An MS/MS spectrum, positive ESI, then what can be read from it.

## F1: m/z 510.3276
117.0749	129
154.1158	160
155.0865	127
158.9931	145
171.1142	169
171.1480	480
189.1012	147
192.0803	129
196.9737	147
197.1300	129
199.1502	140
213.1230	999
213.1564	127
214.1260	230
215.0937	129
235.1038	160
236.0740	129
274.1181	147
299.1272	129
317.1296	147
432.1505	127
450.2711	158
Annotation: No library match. Formula: undetermined. Small ions: 155.0865 C12H11+. RT 187 s.

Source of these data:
Source given for the study: Homo sapiens
Instrument: maXis
Preparation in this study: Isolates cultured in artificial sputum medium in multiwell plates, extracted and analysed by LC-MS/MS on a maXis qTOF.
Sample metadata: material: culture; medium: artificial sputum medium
Dataset: CF Strains ASM Media
Repository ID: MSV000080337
